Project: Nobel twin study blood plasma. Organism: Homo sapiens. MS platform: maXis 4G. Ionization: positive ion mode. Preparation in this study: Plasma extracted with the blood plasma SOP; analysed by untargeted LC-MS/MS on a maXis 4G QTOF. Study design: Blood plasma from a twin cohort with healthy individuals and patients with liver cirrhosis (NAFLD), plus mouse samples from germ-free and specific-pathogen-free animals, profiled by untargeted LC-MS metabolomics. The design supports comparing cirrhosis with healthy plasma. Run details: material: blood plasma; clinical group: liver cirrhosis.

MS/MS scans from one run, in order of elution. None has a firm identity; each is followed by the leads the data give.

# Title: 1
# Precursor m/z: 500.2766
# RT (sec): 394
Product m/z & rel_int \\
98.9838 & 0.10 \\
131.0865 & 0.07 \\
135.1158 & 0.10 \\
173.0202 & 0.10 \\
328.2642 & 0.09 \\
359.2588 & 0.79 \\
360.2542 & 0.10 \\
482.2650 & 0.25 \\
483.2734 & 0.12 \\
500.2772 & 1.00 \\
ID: The ion is C25H43NO7P+.

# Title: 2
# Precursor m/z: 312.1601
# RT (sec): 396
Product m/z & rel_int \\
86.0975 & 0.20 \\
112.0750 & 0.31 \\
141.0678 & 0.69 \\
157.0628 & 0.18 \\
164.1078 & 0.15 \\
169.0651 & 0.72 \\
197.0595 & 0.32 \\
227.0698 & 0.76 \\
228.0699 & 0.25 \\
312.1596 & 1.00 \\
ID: Likely Piperettine, O=C(C=CC=CC=Cc1ccc2c(c1)OCO2)N1CCCCC1 (C19H21NO3, [M+H]+).

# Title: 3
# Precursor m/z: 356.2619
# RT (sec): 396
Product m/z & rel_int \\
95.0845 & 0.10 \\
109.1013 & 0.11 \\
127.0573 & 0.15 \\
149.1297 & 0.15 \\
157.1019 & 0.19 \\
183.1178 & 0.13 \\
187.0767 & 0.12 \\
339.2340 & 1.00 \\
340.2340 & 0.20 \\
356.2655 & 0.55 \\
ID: Precursor loses NH3 to 339.2340. Low-mass fragments fit 109.1013 C8H13+, 95.0845 C7H11+. Tentative formulas, best first: C20H38NO2S+ (41% of fragment height). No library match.

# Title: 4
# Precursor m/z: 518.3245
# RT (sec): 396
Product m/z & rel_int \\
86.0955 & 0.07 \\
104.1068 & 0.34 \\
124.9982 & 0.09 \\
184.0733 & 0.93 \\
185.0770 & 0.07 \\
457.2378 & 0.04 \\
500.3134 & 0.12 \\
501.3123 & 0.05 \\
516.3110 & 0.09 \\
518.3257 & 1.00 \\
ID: Precursor loses H2O to 500.3134. Low-mass fragments fit 104.1068 C5H14NO+, 86.0955 C5H12N+. No formula scored well. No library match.

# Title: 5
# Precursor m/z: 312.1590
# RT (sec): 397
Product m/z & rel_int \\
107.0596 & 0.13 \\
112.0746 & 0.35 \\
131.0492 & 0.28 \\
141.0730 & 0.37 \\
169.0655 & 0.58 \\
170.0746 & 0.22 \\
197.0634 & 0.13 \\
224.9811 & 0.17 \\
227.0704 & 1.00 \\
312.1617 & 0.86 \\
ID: Low-mass fragments fit 107.0596 C6H7N2+. No formula scored well. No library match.

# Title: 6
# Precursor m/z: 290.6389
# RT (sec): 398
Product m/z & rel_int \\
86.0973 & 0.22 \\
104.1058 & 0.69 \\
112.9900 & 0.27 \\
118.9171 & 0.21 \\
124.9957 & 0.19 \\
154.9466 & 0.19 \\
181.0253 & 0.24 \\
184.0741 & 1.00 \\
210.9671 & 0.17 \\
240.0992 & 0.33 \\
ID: No formula scored well. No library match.

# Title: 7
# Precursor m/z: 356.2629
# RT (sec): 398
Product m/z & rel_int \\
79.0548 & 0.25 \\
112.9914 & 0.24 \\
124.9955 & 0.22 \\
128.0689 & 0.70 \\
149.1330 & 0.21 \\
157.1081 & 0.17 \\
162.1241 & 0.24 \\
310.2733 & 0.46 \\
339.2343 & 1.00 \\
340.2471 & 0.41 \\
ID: Tentative composition C20H38NO2S+. A better scan would help confirm this.

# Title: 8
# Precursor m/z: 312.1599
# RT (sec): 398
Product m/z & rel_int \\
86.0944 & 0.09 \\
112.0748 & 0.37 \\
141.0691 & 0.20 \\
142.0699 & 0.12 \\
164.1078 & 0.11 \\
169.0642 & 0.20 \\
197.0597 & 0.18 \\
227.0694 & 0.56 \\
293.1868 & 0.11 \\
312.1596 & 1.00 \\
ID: Likely Piperettine, O=C(C=CC=CC=Cc1ccc2c(c1)OCO2)N1CCCCC1 (C19H21NO3, [M+H]+). Class: Benzodioxoles. (p = 0.71).
Structure candidates for C19H21NO3 [M+H]+, most likely first: Piperettine, O=C(C=CC=CC=Cc1ccc2c(c1)OCO2)N1CCCCC1: 71% | something else: 29%
Annotated peaks: 112.0748: C6H10NO+ from *C(=O)N1CCCCC1 | 141.0691: C11H9+ | 169.0642: C12H9O+ | 197.0597: C13H9O2+ | 227.0694: C14H11O3+ from *C(=O)C=CC=CC=Cc1ccc2c(c1)OCO2 | 312.1596: C19H22NO3+ (precursor)

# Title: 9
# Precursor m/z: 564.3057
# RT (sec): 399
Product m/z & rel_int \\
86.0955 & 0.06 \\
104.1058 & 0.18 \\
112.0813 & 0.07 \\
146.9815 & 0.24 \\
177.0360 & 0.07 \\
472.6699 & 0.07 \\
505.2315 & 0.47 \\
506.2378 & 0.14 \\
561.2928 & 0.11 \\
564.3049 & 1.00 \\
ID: Likely the lipid LPC 20:5 (C28H48NO7P, [M+Na]+). (p = 0.82).
Annotated peaks: 86.0955: C5H12N+ | 104.1058: C5H14NO+ | 146.9815: C2H5NaO4P+ | 505.2315: C25H39NaO7P+ (C3H9N lost) | 564.3049: C28H48NNaO7P+ (precursor)

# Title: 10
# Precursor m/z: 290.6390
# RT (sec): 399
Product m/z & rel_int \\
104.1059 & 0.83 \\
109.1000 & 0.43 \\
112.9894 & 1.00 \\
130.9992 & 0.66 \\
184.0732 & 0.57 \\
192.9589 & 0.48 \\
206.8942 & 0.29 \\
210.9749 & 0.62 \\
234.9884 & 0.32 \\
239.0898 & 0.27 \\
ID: No formula scored well. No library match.

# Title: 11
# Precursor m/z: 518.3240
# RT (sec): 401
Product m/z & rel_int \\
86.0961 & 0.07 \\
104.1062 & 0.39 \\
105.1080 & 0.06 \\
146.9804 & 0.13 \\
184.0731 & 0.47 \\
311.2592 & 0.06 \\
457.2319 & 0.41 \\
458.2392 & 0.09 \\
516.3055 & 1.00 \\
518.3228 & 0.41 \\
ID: Likely formula C26H48NO7P ([M+H]+, ion C26H49NO7P+).

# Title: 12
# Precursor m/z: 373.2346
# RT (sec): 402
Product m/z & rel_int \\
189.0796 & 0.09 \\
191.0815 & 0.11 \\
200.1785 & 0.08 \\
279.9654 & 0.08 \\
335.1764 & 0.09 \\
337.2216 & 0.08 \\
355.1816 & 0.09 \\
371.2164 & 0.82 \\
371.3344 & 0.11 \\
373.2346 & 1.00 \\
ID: Tentative composition C21H34NaO4+.

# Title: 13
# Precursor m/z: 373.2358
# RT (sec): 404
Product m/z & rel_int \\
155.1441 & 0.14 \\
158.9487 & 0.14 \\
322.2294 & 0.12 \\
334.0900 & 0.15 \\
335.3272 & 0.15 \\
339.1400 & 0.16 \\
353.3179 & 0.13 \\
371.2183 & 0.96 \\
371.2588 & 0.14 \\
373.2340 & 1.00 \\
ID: Tentative composition C21H34NaO4+. A better scan would help confirm this.

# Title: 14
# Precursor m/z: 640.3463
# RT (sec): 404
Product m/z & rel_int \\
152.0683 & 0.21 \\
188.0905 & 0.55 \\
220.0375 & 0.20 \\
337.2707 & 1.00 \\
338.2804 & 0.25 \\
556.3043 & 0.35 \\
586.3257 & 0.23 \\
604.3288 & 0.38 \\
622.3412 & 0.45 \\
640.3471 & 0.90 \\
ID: No formula scored well. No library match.

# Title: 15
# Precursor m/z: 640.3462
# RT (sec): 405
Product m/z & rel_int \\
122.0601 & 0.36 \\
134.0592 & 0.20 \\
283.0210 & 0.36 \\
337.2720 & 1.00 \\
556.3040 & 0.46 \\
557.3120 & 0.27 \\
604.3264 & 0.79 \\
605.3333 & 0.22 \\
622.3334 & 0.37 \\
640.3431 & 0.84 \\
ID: Tentative composition C29H55NO12P+. A better scan would help confirm this.

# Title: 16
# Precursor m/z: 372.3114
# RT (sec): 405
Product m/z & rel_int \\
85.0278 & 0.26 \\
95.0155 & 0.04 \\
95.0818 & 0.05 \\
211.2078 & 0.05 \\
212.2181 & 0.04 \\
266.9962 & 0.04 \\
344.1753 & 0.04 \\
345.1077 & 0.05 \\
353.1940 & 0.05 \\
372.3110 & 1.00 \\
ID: Tentative composition C21H42NO4+.

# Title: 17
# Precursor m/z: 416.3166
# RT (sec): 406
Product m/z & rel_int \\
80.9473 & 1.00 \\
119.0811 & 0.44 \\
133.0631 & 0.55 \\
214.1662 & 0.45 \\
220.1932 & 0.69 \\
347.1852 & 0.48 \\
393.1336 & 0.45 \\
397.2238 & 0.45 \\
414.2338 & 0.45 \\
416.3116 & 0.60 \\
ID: Low-mass fragments fit 119.0811 C4H11N2O2+. No formula scored well. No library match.

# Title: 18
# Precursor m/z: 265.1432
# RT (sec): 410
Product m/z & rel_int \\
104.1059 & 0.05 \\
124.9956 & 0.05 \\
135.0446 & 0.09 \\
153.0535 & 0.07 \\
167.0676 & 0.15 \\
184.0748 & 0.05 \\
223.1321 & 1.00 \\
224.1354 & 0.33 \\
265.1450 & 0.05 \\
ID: Tentative composition C15H21O4+. A better scan would help confirm this. (p = 0.89).
Annotated peaks: 153.0535: C8H9O3+ | 223.1321: C13H19O3+ (C2H2O lost) | 265.1450: C15H21O4+ (precursor)

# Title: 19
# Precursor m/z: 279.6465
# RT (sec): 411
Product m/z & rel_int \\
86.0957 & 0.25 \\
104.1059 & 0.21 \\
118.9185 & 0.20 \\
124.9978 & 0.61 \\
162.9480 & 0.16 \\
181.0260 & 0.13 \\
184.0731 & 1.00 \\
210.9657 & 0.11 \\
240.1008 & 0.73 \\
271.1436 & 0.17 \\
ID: No formula scored well. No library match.

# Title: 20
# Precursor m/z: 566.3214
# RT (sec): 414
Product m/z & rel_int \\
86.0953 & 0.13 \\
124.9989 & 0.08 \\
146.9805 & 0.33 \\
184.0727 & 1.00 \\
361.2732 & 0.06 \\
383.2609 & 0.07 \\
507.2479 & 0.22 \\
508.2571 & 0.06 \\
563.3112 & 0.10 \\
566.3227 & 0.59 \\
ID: Precursor loses C3H9N to 507.2479. Low-mass fragments fit 86.0953 C5H12N+. No formula scored well. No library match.

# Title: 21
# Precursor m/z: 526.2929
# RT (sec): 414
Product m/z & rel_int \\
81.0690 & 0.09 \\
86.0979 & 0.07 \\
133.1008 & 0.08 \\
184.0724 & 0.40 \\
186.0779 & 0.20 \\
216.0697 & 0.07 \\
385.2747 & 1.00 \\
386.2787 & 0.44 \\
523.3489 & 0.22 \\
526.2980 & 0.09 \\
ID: Tentative composition C27H45NO7P+.

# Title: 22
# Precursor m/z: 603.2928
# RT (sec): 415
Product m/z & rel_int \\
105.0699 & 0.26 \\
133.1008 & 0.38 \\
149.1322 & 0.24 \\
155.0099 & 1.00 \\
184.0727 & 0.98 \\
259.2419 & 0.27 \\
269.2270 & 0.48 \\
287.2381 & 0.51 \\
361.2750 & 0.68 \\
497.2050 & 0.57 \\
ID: Low-mass fragments fit 149.1322 C11H17+, 133.1008 C10H13+, 105.0699 C8H9+. No formula scored well. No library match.

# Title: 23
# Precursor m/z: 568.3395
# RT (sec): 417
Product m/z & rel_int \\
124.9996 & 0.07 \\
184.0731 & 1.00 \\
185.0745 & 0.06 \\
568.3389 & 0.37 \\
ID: Likely the lipid LPC 22:6 (C30H50NO7P, [M+H]+). (p = 0.82).
Annotated peaks: 124.9996: C2H6O4P+ | 184.0731: C5H15NO4P+ | 568.3389: C30H51NO7P+ (precursor)

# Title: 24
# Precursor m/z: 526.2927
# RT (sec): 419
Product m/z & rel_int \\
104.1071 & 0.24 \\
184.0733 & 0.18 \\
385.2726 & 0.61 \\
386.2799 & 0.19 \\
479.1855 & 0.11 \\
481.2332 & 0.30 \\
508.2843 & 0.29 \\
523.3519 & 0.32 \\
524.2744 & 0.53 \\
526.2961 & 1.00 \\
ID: Precursor loses C2H7N to 481.2332, C2H8NO4P to 385.2726. Low-mass fragments fit 104.1071 C5H14NO+. No formula scored well. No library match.

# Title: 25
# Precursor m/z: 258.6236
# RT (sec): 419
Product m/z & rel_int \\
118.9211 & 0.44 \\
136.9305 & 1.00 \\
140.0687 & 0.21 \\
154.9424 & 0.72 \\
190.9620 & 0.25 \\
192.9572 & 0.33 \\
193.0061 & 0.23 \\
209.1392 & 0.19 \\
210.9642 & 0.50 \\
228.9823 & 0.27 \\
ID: Reads as inorganic or metal-containing ion. (p = 0.80)

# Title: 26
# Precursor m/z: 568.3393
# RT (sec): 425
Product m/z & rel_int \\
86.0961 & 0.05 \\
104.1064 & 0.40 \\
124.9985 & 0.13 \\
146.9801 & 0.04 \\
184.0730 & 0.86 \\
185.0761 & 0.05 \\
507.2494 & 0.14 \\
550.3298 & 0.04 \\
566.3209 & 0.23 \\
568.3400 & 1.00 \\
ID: Likely the lipid LPC 22:6 (C30H50NO7P, [M+H]+). (p = 0.86).
Annotated peaks: 86.0961: C5H12N+ | 104.1064: C5H14NO+ | 124.9985: C2H6O4P+ | 184.0730: C5H15NO4P+ | 568.3400: C30H51NO7P+ (precursor)

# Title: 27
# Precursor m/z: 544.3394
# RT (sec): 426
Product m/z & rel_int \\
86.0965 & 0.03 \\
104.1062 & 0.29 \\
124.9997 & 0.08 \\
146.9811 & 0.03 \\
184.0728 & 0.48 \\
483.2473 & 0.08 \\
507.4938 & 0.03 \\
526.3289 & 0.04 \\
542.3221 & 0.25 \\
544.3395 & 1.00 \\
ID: Likely the lipid LPC 20:4 (C28H50NO7P, [M+H]+). (p = 0.71).
Annotated peaks: 86.0965: C5H12N+ | 104.1062: C5H14NO+ | 124.9997: C2H6O4P+ | 184.0728: C5H15NO4P+ | 526.3289: C28H49NO6P+ (H2O lost) | 544.3395: C28H51NO7P+ (precursor)

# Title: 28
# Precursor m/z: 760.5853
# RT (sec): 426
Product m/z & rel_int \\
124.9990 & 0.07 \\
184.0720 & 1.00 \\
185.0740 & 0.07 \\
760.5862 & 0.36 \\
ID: Likely formula C42H82NO8P ([M+H]+, ion C42H83NO8P+). Class: Glycerophospholipids. (p = 0.93).
Annotated peaks: 124.9990: C2H6O4P+ | 184.0720: C5H15NO4P+ | 760.5862: C42H83NO8P+ (precursor)

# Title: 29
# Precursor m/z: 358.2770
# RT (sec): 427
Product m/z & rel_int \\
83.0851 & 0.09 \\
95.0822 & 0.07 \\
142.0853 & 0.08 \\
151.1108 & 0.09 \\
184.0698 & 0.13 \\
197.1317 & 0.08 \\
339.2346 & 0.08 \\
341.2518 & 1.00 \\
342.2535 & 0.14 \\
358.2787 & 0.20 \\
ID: The ion is C20H40NO2S+. A better scan would help confirm this.

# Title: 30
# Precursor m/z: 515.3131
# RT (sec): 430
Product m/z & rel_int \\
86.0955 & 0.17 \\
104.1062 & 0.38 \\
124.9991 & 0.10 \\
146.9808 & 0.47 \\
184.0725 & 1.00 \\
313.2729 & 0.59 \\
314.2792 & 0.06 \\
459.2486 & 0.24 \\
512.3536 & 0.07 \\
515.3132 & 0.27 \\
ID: Precursor loses C4H8 to 459.2486. Low-mass fragments fit 104.1062 C5H14NO+, 86.0955 C5H12N+. No formula scored well. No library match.
